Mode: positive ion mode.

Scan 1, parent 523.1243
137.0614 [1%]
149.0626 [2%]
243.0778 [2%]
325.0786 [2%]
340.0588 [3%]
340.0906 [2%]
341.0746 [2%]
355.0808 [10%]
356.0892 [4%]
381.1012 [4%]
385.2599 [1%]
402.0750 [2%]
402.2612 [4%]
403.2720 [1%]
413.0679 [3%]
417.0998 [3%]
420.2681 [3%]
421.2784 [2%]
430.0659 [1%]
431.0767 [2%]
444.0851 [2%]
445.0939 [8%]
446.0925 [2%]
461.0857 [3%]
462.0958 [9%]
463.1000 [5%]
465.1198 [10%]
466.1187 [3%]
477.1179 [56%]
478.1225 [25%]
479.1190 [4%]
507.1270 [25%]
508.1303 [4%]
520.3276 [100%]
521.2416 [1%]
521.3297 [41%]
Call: Best ion formula, uncertain: C27H23O11+. Much of the strong signal is not assigned to this ion. tR 4.4 min.

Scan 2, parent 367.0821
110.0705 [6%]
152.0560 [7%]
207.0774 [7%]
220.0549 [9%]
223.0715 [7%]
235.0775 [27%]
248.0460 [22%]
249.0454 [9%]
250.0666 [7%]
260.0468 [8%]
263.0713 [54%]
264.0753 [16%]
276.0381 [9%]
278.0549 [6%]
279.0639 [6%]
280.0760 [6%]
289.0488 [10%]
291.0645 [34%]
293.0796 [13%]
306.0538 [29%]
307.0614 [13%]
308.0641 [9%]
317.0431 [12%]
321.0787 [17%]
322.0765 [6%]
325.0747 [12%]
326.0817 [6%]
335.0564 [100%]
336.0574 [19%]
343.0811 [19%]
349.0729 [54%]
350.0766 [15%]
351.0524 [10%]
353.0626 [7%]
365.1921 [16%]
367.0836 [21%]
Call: Ion C20H15O7+, likely [M+H]+ of C20H14O7; structure open. tR 3.7 min.
Fragment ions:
- 367.0836: C20H15O7+ (precursor)
- 351.0524: C19H11O7+ (CH4 lost)
- 349.0729: C20H13O6+ (H2O lost)
- 335.0564: C19H11O6+ (CH4O lost)
- 321.0787: C19H13O5+ (CH2O2 lost)
- 307.0614: C18H11O5+ (C2H4O2 lost)
- 306.0538: C18H10O5+•
- 293.0796: C18H13O4+ (C2H2O3 lost)
- 291.0645: C18H11O4+ (C2H4O3 lost)
- 263.0713: C17H11O3+
- 235.0775: C16H11O2+

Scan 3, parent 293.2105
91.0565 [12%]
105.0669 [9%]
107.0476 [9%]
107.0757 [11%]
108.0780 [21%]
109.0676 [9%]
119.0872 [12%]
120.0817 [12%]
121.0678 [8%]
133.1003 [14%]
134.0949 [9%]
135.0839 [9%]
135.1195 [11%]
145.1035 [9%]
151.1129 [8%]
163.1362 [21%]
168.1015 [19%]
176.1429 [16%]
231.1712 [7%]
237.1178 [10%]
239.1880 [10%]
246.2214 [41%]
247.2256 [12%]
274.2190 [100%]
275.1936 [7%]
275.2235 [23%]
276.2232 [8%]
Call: By mass alone: 151.1129 C10H15O+. tR 4.3 min.

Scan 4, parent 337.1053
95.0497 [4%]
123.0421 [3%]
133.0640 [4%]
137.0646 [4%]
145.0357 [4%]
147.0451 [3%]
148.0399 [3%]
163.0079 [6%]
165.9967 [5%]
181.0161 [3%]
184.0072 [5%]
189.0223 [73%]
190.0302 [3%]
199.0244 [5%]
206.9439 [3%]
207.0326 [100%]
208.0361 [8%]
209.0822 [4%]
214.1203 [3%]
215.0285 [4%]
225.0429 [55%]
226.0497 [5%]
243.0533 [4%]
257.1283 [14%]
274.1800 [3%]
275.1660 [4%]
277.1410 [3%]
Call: The ion is C18H18NaO5+. Another ion of the same compound would help confirm this. Much of the strong signal is not assigned to this ion. tR 3.9 min.

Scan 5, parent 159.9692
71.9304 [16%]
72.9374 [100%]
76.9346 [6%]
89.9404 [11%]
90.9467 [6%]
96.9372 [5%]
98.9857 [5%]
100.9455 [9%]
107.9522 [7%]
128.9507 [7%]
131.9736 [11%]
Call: Reads as inorganic or metal-containing ion. tR 12.4 min.

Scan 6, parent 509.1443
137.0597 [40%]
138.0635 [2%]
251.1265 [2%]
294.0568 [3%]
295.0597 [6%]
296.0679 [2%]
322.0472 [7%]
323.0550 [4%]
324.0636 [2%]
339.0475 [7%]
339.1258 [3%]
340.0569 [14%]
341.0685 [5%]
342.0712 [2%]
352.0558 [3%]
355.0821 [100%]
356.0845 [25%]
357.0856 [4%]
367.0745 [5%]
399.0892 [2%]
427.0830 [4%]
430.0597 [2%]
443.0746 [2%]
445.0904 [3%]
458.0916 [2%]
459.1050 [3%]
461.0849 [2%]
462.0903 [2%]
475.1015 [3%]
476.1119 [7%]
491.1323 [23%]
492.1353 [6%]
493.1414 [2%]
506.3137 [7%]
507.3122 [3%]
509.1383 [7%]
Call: Ion C27H25O10+, likely [M+H]+ of C27H24O10; structure open. tR 4.3 min.
Candidates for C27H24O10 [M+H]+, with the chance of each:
- COc1cc(C2c3c(cc(OC)c(O)c3OC)-c3oc4cc(O)cc(O)c4c(=O)c3C2CO)ccc1O: 0.14
- none of these: 0.86
Fragment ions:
- 491.1323: C27H23O9+ (H2O lost)
- 427.0830: C25H15O7+ (C2H10O3 lost)
- 355.0821: C19H15O7+
- 341.0685: C18H13O7+
- 340.0569: C18H12O7+•
- 323.0550: C18H11O6+
- 295.0597: C17H11O5+
- 137.0597: C8H9O2+

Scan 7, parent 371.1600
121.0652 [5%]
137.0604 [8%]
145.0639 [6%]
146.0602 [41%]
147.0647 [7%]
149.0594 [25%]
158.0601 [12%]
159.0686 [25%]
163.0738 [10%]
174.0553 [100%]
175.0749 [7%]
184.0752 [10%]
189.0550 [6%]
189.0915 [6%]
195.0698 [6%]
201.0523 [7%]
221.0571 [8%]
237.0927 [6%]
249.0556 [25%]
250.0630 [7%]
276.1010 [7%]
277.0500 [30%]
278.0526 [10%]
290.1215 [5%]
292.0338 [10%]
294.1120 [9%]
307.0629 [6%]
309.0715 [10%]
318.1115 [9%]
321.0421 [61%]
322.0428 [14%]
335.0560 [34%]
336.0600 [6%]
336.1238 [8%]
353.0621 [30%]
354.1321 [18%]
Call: Best ion formula, uncertain: C20H23N2O5+. tR 3.2 min.
Fragment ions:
- 354.1321: C20H20NO5+ (NH3 lost)
- 336.1238: C20H18NO4+ (H2O + NH3 lost)
- 318.1115: C20H16NO3+ (2 H2O + NH3 lost)
- 294.1120: C18H16NO3+ (C2H7NO2 lost)
- 276.1010: C18H14NO2+ (C2H9NO3 lost)
- 237.0927: C16H13O2+
- 221.0571: C10H9N2O4+
- 201.0523: C7H9N2O5+
- 189.0915: C12H13O2+
- 189.0550: C11H9O3+
- 184.0752: C12H10NO+
- 175.0749: C11H11O2+
- 174.0553: C10H8NO2+
- 159.0686: C10H9NO+•
- 158.0601: C10H8NO+
- 149.0594: C9H9O2+
- 146.0602: C9H8NO+
- 137.0604: C8H9O2+
- 121.0652: C8H9O+

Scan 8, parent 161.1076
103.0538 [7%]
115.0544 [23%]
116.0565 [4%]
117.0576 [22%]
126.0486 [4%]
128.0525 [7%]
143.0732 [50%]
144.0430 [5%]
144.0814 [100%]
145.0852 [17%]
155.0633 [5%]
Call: Likely Tryptamine, NCCc1c[nH]c2ccccc12 (C10H12N2, [M+H]+). Class: Indoles and derivatives. tR 1.5 min.
Candidates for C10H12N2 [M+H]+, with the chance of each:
- Tryptamine, NCCc1c[nH]c2ccccc12: 0.81
- none of these: 0.19
Fragment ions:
- 144.0814: C10H10N+ (NH3 lost)
- 143.0732: C10H9N+•
- 117.0576: C8H7N+•
- 115.0544: C9H7+ (CH6N2 lost)
- 103.0538: C8H7+ (C2H6N2 lost)

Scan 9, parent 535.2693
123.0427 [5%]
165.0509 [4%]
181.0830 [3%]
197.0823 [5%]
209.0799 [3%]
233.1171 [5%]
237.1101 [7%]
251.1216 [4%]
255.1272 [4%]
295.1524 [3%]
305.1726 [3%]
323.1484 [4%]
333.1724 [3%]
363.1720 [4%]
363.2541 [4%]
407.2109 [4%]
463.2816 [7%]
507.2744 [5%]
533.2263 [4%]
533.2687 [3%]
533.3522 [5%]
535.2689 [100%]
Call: Reads as siloxane background ion. A better scan would help confirm this. tR 8.2 min.

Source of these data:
Species: Ceratotherium simum simum
Mass spectrometer: maXis
Study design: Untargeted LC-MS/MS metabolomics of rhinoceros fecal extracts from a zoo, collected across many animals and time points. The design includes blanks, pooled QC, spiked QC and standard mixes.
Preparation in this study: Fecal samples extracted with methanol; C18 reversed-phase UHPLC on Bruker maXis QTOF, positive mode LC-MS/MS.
Method: C18 UHPLC, Bruker maXis QTOF, positive mode
Extract: methanol
Material: feces
Title: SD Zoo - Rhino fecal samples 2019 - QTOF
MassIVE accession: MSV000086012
